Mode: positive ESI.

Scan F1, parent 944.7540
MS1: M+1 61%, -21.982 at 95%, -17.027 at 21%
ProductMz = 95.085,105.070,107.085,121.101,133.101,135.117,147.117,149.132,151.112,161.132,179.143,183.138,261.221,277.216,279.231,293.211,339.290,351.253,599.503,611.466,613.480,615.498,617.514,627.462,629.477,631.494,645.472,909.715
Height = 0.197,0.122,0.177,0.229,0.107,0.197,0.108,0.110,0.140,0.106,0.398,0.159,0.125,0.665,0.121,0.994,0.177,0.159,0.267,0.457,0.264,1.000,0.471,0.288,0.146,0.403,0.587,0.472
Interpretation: Ion C57H102NO9+, likely [M+NH4]+ of C57H98O9; structure open. RT 8.1 min. Collision energy 35.
Fragment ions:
  909.715: C57H97O8+ (loss of H2O + NH3)
  645.472: C39H65O7+
  631.494: C39H67O6+
  629.477: C39H65O6+
  627.462: C39H63O6+
  617.514: C39H69O5+
  615.498: C39H67O5+
  613.480: C39H65O5+
  611.466: C39H63O5+
  599.503: C39H67O4+
  351.253: C21H35O4+
  339.290: C21H39O3+
  293.211: C18H29O3+
  279.231: C18H31O2+
  277.216: C18H29O2+
  261.221: C18H29O+
  183.138: C11H19O2+
  179.143: C12H19O+
  161.132: C12H17+
  151.112: C10H15O+
  149.132: C11H17+
  147.117: C11H15+
  107.085: C8H11+
  105.070: C8H9+
  95.085: C7H11+

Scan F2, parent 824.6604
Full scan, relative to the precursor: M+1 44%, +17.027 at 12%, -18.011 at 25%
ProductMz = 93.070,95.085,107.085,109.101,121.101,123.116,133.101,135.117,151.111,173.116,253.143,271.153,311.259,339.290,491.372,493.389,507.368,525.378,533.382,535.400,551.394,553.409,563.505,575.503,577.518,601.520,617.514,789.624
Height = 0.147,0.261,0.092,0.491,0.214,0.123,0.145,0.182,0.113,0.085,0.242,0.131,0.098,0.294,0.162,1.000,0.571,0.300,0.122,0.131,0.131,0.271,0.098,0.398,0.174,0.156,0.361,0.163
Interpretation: Tentative composition C48H90NO9+. This ion alone may not settle the call. RT 8.1 min. Collision energy 35.
Fragment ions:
  789.624: C48H85O8+ (loss of H2O + NH3)
  617.514: C39H69O5+
  601.520: C39H69O4+
  577.518: C37H69O4+
  575.503: C37H67O4+
  553.409: C32H57O7+
  551.394: C32H55O7+
  535.400: C32H55O6+
  525.378: C30H53O7+
  507.368: C30H51O6+
  493.389: C30H53O5+
  491.372: C30H51O5+
  339.290: C21H39O3+
  311.259: C19H35O3+
  271.153: C14H23O5+
  253.143: C14H21O4+
  173.116: C9H17O3+
  151.111: C10H15O+
  123.116: C9H15+
  109.101: C8H13+
  107.085: C8H11+
  95.085: C7H11+
  93.070: C7H9+

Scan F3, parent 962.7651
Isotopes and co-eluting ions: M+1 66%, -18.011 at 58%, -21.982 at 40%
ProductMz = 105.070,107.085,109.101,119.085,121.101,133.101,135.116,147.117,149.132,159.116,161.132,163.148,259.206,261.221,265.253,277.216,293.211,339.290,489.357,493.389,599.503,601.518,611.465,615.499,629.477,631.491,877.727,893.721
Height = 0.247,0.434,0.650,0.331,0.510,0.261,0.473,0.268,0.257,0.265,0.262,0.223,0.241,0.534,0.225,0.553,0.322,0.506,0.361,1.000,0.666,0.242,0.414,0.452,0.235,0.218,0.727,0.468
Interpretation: Low-mass fragments fit 163.148 C12H19+, 161.132 C12H17+, 159.116 C12H15+, 149.132 C11H17+, 147.117 C11H15+, 119.085 C9H11+, 109.101 C8H13+, 107.085 C8H11+, 105.070 C8H9+. RT 8.2 min. Collision energy 35.

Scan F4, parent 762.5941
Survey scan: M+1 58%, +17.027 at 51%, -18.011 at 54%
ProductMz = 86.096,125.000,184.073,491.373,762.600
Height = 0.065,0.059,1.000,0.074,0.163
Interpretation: A weak lead: PC 34:1, C42H82NO8P, [M+H]+. What was isolated is the M+2 isotope of that ion. RT 8.2 min. Collision energy 35.

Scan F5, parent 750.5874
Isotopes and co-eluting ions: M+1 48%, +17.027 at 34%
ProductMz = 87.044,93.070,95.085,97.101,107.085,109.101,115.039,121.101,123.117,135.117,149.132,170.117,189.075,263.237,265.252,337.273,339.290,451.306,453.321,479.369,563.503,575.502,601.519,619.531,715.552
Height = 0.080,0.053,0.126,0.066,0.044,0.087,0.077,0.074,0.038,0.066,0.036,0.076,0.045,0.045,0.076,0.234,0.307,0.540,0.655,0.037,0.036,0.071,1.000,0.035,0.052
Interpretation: Tentative composition C44H80NO8+. RT 8.2 min. Collision energy 35.
Fragment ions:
  715.552: C44H75O7+ (loss of H2O + NH3)
  601.519: C39H69O4+
  575.502: C37H67O4+
  453.321: C26H45O6+
  451.306: C26H43O6+
  339.290: C21H39O3+
  337.273: C21H37O3+
  265.252: C18H33O+
  263.237: C18H31O+
  189.075: C8H13O5+
  170.117: C9H16NO2+
  115.039: C5H7O3+
  109.101: C8H13+
  107.085: C8H11+
  97.101: C7H13+
  95.085: C7H11+
  93.070: C7H9+
  87.044: C4H7O2+

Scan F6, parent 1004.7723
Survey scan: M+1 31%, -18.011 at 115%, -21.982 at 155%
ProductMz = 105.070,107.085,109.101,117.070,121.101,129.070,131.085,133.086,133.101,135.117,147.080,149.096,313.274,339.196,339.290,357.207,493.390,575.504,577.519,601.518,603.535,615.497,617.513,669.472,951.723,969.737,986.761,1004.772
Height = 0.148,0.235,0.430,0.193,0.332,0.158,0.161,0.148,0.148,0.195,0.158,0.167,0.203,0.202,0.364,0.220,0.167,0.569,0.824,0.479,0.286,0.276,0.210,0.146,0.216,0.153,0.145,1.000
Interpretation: Neutral losses: H2O to 986.761, H2O + NH3 to 969.737. Low-mass fragments fit 149.096 C10H13O+, 131.085 C10H11+, 129.070 C10H9+, 117.070 C9H9+, 109.101 C8H13+, 107.085 C8H11+, 105.070 C8H9+. RT 8.2 min. Collision energy 35.

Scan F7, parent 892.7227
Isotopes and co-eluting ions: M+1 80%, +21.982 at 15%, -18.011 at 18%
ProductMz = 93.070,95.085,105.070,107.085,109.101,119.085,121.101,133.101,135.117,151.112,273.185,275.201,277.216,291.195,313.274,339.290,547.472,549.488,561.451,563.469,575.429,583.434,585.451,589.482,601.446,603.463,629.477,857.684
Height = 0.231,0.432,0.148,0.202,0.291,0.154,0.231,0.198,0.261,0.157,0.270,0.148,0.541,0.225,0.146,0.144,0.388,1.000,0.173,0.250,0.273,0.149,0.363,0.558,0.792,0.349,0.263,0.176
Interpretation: Neutral losses: H2O + NH3 to 857.684. Low-mass fragments fit 151.112 C10H15O+, 119.085 C9H11+, 109.101 C8H13+, 107.085 C8H11+, 105.070 C8H9+, 95.085 C7H11+, 93.070 C7H9+. RT 8.2 min. Collision energy 35.

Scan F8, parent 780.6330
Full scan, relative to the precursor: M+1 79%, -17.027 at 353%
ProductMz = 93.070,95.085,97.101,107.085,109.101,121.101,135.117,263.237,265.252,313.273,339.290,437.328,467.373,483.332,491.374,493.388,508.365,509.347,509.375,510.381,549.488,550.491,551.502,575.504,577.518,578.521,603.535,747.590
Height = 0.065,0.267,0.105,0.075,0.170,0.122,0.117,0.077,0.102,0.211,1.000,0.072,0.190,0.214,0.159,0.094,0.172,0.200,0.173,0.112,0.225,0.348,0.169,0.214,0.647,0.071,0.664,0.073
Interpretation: Low-mass fragments fit 109.101 C8H13+, 107.085 C8H11+, 97.101 C7H13+, 95.085 C7H11+, 93.070 C7H9+. RT 8.2 min. Collision energy 35.

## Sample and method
Sample origin: Homo sapiens
Instrument: Obitrap ID-X Tribrid
Sample: clinical group: deceased body donor; method: reversed-phase C18, positive ESI, lipidomics; material: tibial bone; decomposition stage: Skeletonised; time: 872 days post-mortem
Project: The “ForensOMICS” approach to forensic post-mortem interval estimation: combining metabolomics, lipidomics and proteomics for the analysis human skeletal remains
